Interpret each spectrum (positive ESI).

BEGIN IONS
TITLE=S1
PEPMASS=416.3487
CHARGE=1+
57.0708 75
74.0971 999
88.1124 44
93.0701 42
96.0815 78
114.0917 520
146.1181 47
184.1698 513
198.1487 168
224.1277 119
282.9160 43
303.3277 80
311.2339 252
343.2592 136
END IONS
Tentative formulas, best first: C22H46N3O4+ (score 0.83, explains 70%). Top candidate: [M+H]+ of C22H45N3O4. Fragments with one fitting formula: 114.0917 C6H12NO+, 96.0815 C6H10N+, 74.0971 C4H12N+. Observed at 391 s.

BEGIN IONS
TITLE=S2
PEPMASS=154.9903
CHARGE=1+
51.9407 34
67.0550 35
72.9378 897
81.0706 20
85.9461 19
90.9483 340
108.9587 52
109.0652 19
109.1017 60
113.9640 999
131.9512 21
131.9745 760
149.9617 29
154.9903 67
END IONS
Likely inorganic or metal-containing ion. Estimated probability 0.80. Observed at 391 s.

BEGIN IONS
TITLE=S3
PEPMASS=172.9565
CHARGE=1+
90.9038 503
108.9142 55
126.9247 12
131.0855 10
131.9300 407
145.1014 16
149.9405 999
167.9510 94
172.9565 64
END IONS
Likely inorganic or metal-containing ion. Estimated probability 0.80. Observed at 392 s.

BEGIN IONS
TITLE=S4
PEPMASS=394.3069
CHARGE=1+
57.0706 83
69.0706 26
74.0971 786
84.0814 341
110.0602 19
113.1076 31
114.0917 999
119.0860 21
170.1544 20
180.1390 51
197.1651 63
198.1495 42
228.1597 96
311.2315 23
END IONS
Tentative composition C22H40N3O3+. A better scan would help confirm this. Estimated probability 0.85. Observed at 395 s.

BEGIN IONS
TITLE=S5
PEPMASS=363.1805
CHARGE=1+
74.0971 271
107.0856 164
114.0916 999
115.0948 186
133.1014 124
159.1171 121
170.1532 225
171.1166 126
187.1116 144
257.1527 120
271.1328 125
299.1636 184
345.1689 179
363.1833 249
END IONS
C20H27O6+; most likely C20H26O6 as [M+H]+. No structure assigned. Observed at 396 s.

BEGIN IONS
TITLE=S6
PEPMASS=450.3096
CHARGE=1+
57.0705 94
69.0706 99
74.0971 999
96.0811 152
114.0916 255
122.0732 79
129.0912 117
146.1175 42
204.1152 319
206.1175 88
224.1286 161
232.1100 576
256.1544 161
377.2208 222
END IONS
Fragments with one fitting formula: 129.0912 C7H13O2+, 114.0916 C6H12NO+, 96.0811 C6H10N+, 74.0971 C4H12N+, 69.0706 C5H9+. Observed at 398 s.

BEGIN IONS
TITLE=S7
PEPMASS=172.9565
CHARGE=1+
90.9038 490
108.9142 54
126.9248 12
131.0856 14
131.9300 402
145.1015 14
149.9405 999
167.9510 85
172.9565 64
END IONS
Likely inorganic or metal-containing ion. Estimated probability 0.80. Observed at 398 s.

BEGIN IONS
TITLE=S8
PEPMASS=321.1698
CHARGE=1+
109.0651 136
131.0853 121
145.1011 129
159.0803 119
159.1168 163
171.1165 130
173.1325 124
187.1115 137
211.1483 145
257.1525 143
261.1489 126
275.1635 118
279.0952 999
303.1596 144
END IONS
C18H25O5+; most likely C18H24O5 as [M+H]+. No structure assigned. Estimated probability 0.90. Observed at 399 s.

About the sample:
Source given for the study: environmental samples
Instrument: Q Exactive
Study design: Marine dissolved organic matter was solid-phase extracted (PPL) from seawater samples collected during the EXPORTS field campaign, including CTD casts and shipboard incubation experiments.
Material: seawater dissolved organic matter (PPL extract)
Method: LC-MS/MS positive mode, Q Exactive
Setting: shipboard incubation experiment
Project: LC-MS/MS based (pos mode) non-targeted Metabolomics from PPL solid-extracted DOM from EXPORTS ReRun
Tags: dom, EXPORTS, Marine Metabolomics
